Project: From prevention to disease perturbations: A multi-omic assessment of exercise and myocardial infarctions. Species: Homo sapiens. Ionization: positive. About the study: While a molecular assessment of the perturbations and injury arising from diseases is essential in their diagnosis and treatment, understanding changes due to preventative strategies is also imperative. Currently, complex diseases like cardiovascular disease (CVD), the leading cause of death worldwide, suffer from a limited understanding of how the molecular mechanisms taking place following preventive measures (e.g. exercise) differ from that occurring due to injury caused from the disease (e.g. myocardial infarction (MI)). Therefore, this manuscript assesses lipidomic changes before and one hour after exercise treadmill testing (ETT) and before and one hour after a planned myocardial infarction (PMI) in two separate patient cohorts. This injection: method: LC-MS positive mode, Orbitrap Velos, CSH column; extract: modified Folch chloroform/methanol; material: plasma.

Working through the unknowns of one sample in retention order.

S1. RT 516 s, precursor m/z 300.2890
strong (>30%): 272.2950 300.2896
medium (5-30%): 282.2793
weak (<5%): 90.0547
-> Likely formula C18H37NO2 ([M+H]+, ion C18H38NO2+).
Annotated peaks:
  300.2896 precursor
  282.2793 C18H36NO+ loss of H2O
  272.2950 C17H38NO+ loss of CO

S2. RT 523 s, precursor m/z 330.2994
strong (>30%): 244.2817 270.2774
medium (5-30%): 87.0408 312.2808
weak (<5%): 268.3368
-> Ion formula C19H40NO3+; adduct and structure open. A better scan would help confirm this.

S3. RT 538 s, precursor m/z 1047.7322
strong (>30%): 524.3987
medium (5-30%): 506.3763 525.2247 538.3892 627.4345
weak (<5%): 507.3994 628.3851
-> Ion formula C52H109N2O14P2+; adduct and structure open. A better scan would help confirm this. Much of the strong signal is not assigned to this ion.

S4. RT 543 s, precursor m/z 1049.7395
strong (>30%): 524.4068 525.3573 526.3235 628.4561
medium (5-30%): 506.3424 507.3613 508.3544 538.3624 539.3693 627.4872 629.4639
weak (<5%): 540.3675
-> Ion formula probably C52H109N2O14P2+. The selected precursor is its M+2 isotope peak.

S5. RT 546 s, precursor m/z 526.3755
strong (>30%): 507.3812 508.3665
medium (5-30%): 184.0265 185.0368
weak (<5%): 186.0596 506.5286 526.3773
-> Ion formula probably C26H55NO7P+. The selected precursor is its M+2 isotope peak.

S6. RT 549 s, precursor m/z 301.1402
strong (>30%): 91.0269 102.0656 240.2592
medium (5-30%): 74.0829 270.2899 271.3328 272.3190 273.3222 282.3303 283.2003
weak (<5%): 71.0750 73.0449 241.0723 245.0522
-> Ion formula probably C16H22NaO4+. A better scan would help confirm this. Much of the strong signal is not assigned to this ion.

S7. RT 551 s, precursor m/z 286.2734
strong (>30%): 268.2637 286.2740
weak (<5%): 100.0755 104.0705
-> Tentatively the lipid SPB 17:1;O2 (C17H35NO2, [M+H]+).
Annotated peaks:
  286.2740 precursor
  268.2637 C17H34NO+ loss of H2O

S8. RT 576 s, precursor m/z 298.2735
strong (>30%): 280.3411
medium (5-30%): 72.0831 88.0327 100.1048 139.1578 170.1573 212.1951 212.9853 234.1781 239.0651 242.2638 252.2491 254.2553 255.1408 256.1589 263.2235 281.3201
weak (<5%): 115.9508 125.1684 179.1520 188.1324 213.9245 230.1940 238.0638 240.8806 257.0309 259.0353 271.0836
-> Ion formula probably C18H36NO2+.

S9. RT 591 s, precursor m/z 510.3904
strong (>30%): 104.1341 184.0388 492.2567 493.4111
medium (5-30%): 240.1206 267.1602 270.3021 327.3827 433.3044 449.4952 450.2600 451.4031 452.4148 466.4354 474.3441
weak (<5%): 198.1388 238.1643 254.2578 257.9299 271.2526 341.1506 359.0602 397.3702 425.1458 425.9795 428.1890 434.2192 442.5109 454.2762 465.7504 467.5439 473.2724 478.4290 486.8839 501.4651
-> Ion formula probably C26H57NO6P+.

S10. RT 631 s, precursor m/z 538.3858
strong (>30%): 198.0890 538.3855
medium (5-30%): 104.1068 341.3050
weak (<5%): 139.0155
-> Likely formula C27H56NO7P ([M+H]+, ion C27H57NO7P+). Likely class: Glycerophospholipids.
Chance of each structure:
  CCCCCCCCCCCCCCCCOCC(COP(=O)([O-])OCCC[N+](C)(C)C)OC(C)=O as [M+H]+ (0.07)
  CCCCCCCCCCCCCCCCOCC(COP(=O)(OC)OCC[N+](C)(C)C)OC(C)=O as [M]+ (0.04)
  CCCCCCCCCCCCCCCCCC(=O)OCC(O)COP(=O)([O-])OCCC[N+](C)(C)C as [M+H]+ (0.04)
  something else (0.85)
Annotated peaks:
  538.3855 precursor
  341.3050 C21H41O3+
  198.0890 C6H17NO4P+
  104.1068 C5H14NO+

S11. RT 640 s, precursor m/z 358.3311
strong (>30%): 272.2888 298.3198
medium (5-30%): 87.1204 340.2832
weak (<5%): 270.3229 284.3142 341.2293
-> Ion formula probably C21H44NO3+. A better scan would help confirm this.

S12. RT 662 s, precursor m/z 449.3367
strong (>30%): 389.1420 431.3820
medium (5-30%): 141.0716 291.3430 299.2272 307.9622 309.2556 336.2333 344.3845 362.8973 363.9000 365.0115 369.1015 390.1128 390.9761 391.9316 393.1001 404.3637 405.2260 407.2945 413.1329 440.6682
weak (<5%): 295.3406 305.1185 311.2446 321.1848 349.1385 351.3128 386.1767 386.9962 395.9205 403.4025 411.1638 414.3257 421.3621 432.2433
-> Ion formula probably C26H45N2O4+. A better scan would help confirm this. Much of the strong signal is not assigned to this ion.

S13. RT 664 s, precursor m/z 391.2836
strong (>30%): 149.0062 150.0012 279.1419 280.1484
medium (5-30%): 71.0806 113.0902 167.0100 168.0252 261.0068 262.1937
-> Ion formula C24H39O4+; adduct and structure open. A better scan would help confirm this. Much of the strong signal is not assigned to this ion.

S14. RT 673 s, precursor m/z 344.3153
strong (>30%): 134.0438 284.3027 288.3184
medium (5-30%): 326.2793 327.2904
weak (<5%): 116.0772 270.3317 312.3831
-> Ion formula probably C20H42NO3+.

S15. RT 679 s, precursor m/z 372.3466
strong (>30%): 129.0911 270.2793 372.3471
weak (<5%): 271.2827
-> Ion formula C22H46NO3+; adduct and structure open. A better scan would help confirm this.
Annotated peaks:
  372.3471 precursor
  270.2793 C17H36NO+
  129.0911 C7H13O2+

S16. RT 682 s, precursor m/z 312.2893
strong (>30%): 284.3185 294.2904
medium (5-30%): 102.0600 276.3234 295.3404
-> Ion formula probably C19H38NO2+. A better scan would help confirm this. Much of the strong signal is not assigned to this ion.
